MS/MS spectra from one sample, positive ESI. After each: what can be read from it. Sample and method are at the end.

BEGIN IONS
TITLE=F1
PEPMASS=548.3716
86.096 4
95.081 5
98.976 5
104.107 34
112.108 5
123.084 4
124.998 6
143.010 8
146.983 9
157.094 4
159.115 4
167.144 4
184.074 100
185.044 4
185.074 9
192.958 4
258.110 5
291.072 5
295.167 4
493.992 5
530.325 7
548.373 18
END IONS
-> A weak lead: LPC 20:2, C28H54NO7P, [M+H]+. RT 4.0 min.
Assigned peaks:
  86.096 = C5H12N+
  104.107 = C5H14NO+
  143.010 = C2H8O5P+
  146.983 = C4H4O4P+
  184.074 = C5H15NO4P+
  258.110 = C8H21NO6P+
  295.167 = C13H28O5P+
  548.373 = precursor

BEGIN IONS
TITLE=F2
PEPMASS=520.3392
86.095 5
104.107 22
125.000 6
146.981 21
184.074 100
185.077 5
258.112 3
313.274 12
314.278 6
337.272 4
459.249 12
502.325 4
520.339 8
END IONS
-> A weak lead: LPC 18:2, C26H50NO7P, [M+H]+. RT 3.5 min.
Assigned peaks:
  86.095 = C5H12N+
  104.107 = C5H14NO+
  125.000 = C2H6O4P+
  313.274 = C19H37O3+
  520.339 = precursor

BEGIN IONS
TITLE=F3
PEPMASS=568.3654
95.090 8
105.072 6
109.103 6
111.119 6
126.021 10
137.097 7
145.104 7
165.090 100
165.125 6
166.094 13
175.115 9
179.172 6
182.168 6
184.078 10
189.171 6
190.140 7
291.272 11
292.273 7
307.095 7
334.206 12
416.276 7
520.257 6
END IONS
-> Best ion formula, uncertain: C31H54NO6S+. RT 4.4 min.
Assigned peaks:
  105.072 = C5H13S+
  126.021 = C2H8NO3S+
  137.097 = C9H13O+
  145.104 = C8H17S+
  165.090 = C10H13O2+
  175.115 = C9H19OS+
  184.078 = C9H14NOS+
  334.206 = C16H32NO4S+
  416.276 = C25H38NO4+

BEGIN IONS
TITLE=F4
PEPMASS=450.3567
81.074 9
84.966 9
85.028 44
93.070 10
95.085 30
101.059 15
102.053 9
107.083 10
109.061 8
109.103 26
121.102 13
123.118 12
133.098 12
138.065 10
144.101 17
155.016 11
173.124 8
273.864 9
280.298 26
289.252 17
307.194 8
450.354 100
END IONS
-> Best ion formula, uncertain: C27H48NO4+. RT 4.0 min.

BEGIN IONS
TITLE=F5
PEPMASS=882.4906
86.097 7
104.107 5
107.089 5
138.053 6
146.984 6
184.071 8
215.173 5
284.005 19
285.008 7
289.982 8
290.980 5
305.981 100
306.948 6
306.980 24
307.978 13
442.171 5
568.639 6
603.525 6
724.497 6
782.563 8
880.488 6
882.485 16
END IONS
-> Small ions: 104.107 C5H14NO+, 86.097 C5H12N+. RT 5.2 min.

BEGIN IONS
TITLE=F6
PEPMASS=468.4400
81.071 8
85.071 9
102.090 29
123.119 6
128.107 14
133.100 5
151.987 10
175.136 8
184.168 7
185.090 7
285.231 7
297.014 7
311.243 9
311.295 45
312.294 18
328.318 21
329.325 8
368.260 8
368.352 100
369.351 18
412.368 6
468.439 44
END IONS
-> [M+H]+ of C29H57NO3; a weak lead is CCCCCCCCCCCCCCCCCC(=O)OCCN1C(C)(C)CC(O)CC1(C)C or something close to it. This scan alone may not settle the call. RT 5.1 min.
Assigned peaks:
  128.107 = C7H14NO+
  133.100 = C10H13+
  311.295 = C20H39O2+
  368.352 = C23H46NO2+
  369.351 = C27H45+ (loss of C2H13NO3)
  468.439 = precursor
Structure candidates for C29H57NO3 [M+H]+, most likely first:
  CCCCCCCCCCCCCCCCCC(=O)OCCN1C(C)(C)CC(O)CC1(C)C, p=0.70
  not listed, p=0.30

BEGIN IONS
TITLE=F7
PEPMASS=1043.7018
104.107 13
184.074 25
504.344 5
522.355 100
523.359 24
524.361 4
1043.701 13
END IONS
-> Composition C52H105N2O14P2+; not identified further. Some main peaks are unassigned, so the spectrum may be mixed. RT 3.8 min.

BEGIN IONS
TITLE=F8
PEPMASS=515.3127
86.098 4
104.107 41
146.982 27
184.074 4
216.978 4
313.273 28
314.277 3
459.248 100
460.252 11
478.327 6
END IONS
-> Precursor loses C4H8 to 459.248. Small ions: 104.107 C5H14NO+. Commonly read as 104.107 (choline), though other structures fit. RT 3.6 min.

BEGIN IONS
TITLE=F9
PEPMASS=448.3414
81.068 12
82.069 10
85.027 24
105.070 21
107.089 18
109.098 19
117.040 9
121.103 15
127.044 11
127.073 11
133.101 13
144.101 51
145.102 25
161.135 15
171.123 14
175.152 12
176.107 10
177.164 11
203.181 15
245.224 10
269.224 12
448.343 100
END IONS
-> Best ion formula, uncertain: C27H46NO4+. RT 3.8 min.

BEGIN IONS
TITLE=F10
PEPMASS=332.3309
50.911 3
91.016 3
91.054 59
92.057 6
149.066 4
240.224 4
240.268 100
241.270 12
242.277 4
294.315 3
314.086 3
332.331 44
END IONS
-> Composition C23H42N+; not identified further. This scan alone may not settle the call. RT 4.2 min.
Assigned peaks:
  91.054 = C7H7+
  240.268 = C16H34N+ (loss of C7H8)
  332.331 = precursor

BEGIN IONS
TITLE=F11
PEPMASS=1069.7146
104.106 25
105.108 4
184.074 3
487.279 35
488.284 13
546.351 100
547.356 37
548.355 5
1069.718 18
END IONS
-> Composition C52H108N2NaO14P2+; not identified further. Some main peaks are unassigned, so the spectrum may be mixed. RT 4.3 min.

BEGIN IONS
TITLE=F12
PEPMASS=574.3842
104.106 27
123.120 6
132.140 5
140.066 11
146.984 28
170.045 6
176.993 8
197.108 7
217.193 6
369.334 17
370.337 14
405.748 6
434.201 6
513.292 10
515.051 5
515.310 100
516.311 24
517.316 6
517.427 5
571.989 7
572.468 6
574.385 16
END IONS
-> Ion C28H58NNaO7P+, likely [M+Na]+ of C28H58NO7P; structure open. RT 4.6 min.
Assigned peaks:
  104.106 = C5H14NO+
  146.984 = C4H4O4P+
  170.045 = C7H8NO4+
  176.993 = C3H7NaO5P+
  369.334 = C23H45O3+
  515.310 = C25H49NaO7P+ (loss of C3H9N)
  574.385 = precursor

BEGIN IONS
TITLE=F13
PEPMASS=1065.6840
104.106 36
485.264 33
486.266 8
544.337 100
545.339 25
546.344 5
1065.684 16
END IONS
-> Composition C52H104N2NaO14P2+; not identified further. Some main peaks are unassigned, so the spectrum may be mixed. RT 3.8 min.

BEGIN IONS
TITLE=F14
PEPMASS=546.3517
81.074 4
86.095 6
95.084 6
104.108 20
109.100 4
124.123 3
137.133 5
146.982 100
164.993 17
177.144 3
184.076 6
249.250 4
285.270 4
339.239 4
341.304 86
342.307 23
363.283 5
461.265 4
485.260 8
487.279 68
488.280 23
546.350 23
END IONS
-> Probably LPC 18:0, C26H54NO7P, as [M+Na]+. RT 4.2 min.
Assigned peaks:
  104.108 = C5H14NO+
  137.133 = C10H17+
  146.982 = C2H5NaO4P+
  184.076 = C12H10NO+
  341.304 = C21H41O3+
  487.279 = C23H45NaO7P+ (loss of C3H9N)
  546.350 = precursor

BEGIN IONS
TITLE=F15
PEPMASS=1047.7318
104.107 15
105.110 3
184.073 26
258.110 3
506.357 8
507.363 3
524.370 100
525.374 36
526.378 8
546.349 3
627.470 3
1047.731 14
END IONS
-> Composition C52H109N2O14P2+; not identified further. Some main peaks are unassigned, so the spectrum may be mixed. RT 4.3 min.

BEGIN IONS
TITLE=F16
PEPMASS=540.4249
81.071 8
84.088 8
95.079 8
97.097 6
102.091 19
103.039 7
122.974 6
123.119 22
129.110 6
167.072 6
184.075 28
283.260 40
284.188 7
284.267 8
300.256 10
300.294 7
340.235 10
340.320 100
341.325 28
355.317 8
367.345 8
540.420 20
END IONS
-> Best ion formula, uncertain: C31H58NO6+. This scan alone may not settle the call. RT 4.5 min.
Assigned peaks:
  102.091 = C5H12NO+
  103.039 = C4H7O3+
  184.075 = C12H10NO+
  340.320 = C21H42NO2+
  540.420 = precursor

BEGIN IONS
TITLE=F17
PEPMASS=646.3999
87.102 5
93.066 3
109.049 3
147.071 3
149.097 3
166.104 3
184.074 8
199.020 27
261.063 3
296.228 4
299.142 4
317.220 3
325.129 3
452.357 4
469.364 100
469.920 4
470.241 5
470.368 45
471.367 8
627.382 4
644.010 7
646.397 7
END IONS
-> Unknown. RT 4.7 min.

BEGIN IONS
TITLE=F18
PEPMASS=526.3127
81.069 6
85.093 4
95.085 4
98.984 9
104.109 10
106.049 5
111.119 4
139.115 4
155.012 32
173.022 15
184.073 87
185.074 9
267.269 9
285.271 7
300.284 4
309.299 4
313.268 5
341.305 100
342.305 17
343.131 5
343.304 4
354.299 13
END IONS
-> A weak lead: LPS 18:0, C24H48NO9P, [M+H]+. RT 4.1 min.
Assigned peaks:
  81.069 = C6H9+
  95.085 = C7H11+
  98.984 = H4O4P+
  106.049 = C3H8NO3+
  184.073 = C5H15NO4P+
  267.269 = C18H35O+
  341.305 = C21H41O3+
  354.299 = C21H40NO3+

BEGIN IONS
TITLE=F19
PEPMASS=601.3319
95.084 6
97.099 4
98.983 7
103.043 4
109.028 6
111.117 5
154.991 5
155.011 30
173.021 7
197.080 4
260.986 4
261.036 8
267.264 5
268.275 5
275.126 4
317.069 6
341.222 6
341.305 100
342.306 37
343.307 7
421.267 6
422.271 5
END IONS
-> Probably LPI 18:0, C27H53O12P, as [M+H]+. RT 4.1 min.
Assigned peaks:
  109.028 = C6H5O2+
  111.117 = C8H15+
  155.011 = C3H8O5P+
  173.021 = C3H10O6P+
  197.080 = C10H13O4+
  261.036 = C6H14O9P+
  341.305 = C21H41O3+

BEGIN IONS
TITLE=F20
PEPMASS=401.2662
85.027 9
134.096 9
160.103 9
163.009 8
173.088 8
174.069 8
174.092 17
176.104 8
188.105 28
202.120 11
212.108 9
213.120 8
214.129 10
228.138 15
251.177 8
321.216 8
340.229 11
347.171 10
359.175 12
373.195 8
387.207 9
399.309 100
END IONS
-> Composition C23H38NaO4+; not identified further. This ion alone may not settle the call. Some main peaks are unassigned, so the spectrum may be mixed. RT 5.0 min.

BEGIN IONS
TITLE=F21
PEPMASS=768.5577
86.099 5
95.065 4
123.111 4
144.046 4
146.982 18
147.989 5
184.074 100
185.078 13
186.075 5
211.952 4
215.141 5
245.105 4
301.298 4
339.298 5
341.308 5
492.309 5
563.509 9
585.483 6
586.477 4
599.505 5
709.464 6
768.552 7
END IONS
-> Ion C43H79NO8P+, likely [M+H]+ of C43H78NO8P; structure open. RT 5.1 min.
Assigned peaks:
  186.075 = C8H12NO4+
  492.309 = C24H47NO7P+
  768.552 = precursor

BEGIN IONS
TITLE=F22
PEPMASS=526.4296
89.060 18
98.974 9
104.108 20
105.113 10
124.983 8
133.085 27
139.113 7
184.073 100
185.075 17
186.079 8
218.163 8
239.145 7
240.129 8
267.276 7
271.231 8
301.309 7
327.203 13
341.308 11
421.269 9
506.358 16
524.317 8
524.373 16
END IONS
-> Small ions: 139.113 C9H15O+, 104.108 C5H14NO+, 89.060 C4H9O2+. Commonly read as 104.108 (choline), 89.060 (polyethylene glycol unit), though other structures fit. RT 4.9 min.

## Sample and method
Organism: Mus musculus
MS platform: impact
Study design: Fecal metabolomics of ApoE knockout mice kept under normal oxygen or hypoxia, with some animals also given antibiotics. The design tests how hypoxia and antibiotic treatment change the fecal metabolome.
Genotype: ApoE knockout
Material: feces
Data set: ApoE-Knockout Mice Hypoxia Antibiotics
Keywords: Fecal, Mouse, Hypoxia
Repository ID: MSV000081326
